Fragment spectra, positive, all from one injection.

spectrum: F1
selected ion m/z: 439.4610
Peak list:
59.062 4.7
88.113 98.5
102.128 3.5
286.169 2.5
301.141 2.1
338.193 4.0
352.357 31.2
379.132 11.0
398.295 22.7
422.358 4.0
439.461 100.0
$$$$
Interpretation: Tentative composition C28H59N2O+. It comes off at 5.2 min.
Fragment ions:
  m/z 59.062 C2H7N2+
  m/z 88.113 C5H14N+
  m/z 352.357 C23H46NO+ (C5H13N lost)
  m/z 439.461 C28H59N2O+ precursor

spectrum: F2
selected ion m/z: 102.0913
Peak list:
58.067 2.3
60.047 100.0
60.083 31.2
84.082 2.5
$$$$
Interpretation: Tentative composition C5H12NO+. Much of the strong signal is not assigned to this ion. It comes off at 5.3 min.

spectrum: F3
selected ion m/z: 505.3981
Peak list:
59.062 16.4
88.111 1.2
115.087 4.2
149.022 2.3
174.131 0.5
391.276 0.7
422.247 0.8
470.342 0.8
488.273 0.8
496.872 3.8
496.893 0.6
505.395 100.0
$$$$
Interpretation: By mass alone: 115.087 C5H11N2O+, 88.111 C5H14N+. No formula scored well. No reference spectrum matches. It comes off at 5.4 min.

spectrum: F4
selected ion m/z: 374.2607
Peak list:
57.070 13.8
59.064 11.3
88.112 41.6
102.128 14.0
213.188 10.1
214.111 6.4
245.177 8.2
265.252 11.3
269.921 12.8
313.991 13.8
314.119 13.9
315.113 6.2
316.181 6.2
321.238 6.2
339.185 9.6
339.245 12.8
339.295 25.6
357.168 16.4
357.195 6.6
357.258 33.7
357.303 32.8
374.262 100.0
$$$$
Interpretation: By mass alone: 102.128 C6H16N+, 88.112 C5H14N+, 57.070 C4H9+. No formula scored well. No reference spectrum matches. It comes off at 5.4 min.

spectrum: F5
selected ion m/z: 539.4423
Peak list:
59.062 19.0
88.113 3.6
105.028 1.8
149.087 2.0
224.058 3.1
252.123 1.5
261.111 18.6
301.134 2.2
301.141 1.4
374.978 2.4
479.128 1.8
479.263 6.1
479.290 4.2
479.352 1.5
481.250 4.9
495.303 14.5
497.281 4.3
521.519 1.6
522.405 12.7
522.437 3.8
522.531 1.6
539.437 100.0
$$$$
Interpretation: The ion is C31H59N2O5+. This ion alone may not settle the call. It comes off at 5.5 min.

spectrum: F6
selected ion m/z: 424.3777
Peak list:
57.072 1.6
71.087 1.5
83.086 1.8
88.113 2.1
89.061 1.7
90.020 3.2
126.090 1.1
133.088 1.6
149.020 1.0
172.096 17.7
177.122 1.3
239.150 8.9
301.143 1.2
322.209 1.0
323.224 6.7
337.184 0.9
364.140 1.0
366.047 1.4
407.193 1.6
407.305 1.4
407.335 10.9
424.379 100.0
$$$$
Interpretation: Candidate ion formulas, none certain: C26H50NO3+ (54% of fragment height). If right, neutral C26H49NO3, [M+H]+. Assuming C26H50NO3+: peaks explained: 172.096 C8H14NO3+, 90.020 C2H4NO3+, 88.113 C5H14N+, 83.086 C6H11+. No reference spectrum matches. It comes off at 5.8 min.

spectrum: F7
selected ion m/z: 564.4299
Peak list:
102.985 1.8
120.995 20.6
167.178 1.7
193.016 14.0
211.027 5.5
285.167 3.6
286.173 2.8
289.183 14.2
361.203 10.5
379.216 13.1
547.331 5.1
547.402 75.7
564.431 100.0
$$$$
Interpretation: Tentatively Propanoic acid, 3,3'-sulfonylbis-, didodecyl ester, CCCCCCCCCCCCOC(=O)CCS(=O)(=O)CCC(=O)OCCCCCCCCCCCC or a related isomer (C30H58O6S, [M+NH4]+). It comes off at 5.9 min.
Chance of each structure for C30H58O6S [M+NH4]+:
  Propanoic acid, 3,3'-sulfonylbis-, didodecyl ester, CCCCCCCCCCCCOC(=O)CCS(=O)(=O)CCC(=O)OCCCCCCCCCCCC: 61%
  none of these: 39%
Fragment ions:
  m/z 120.995 C3H5O3S+
  m/z 193.016 C6H9O5S+
  m/z 211.027 C6H11O6S+
  m/z 289.183 C15H29O3S+
  m/z 379.216 C18H35O6S+
  m/z 547.402 C30H59O6S+ (NH3 lost)
  m/z 564.431 C30H62NO6S+ precursor

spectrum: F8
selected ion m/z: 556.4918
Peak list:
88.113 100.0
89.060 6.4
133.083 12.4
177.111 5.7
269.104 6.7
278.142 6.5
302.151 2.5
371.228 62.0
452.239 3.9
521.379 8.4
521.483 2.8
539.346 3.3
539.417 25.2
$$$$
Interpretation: By mass alone: 89.060 C4H9O2+, 88.113 C5H14N+. No formula scored well. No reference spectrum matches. It comes off at 5.9 min.

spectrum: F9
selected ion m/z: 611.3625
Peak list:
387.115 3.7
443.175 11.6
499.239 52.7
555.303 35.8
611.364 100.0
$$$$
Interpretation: Tentative composition C40H52O3P+. It comes off at 6.0 min.
Chance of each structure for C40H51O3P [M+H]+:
  CC(C)(C)c1ccc(OP(Oc2ccc(-c3ccccc3)cc2)Oc2ccc(C(C)(C)C)cc2C(C)(C)C)c(C(C)(C)C)c1 (in silico): 10%
  none of these: 90%
Fragment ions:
  m/z 387.115 C24H20O3P+
  m/z 443.175 C28H28O3P+
  m/z 499.239 C32H36O3P+
  m/z 555.303 C36H44O3P+ (C4H8 lost)
  m/z 611.364 C40H52O3P+ precursor

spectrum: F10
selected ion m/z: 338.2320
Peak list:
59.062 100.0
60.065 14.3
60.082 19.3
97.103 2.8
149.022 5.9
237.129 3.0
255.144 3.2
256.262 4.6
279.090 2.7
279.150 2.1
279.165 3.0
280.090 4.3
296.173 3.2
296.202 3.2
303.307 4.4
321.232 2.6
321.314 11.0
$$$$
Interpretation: By mass alone: 60.082 C3H10N+, 59.062 C2H7N2+. No formula scored well. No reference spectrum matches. It comes off at 6.1 min.

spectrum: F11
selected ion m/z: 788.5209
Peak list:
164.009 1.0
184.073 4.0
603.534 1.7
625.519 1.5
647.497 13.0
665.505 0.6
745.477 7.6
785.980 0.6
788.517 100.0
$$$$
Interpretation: Tentative composition C43H76NNaO8P+. It comes off at 6.5 min.
Fragment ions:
  m/z 164.009 C2H8NNaO4P+
  m/z 745.477 C41H71NaO8P+ (C2H5N lost)
  m/z 788.517 C43H76NNaO8P+ precursor

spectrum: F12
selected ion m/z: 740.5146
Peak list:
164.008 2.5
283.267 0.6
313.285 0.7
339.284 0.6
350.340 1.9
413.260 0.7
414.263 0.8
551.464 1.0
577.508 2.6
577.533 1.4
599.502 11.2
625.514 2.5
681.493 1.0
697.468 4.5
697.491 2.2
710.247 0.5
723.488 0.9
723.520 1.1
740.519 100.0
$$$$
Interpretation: No formula scored well. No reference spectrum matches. It comes off at 6.9 min.

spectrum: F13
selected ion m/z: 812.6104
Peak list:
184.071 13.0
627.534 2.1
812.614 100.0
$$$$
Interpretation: Likely formula C46H86NO8P ([M+H]+, ion C46H87NO8P+). A better scan would help confirm this. It comes off at 6.9 min.
Fragment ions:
  m/z 184.071 C5H15NO4P+
  m/z 627.534 C41H71O4+
  m/z 812.614 C46H87NO8P+ precursor

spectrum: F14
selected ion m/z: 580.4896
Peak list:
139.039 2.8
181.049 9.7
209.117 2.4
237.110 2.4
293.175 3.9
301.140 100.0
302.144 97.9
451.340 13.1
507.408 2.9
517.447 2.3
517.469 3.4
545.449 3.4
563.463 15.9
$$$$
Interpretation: Tentative composition C33H67NNaO5+. This ion alone may not settle the call. It comes off at 7.2 min.

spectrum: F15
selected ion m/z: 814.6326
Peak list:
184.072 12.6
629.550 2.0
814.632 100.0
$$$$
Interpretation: Tentative composition C46H89NO8P+. It comes off at 7.3 min.
Fragment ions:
  m/z 184.072 C5H15NO4P+
  m/z 629.550 C41H73O4+
  m/z 814.632 C46H89NO8P+ precursor

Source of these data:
Organism or sample type: Homo sapiens
Sample metadata: medium: delipidated serum DMEM; treatment: BSA-oleate; genotype: PNPLA3 wild type overexpression; material: HuH-7_Lok liver cell line cells; strain: HuH-7_Lok; dose: 200 µM oleate for 24 h
Title: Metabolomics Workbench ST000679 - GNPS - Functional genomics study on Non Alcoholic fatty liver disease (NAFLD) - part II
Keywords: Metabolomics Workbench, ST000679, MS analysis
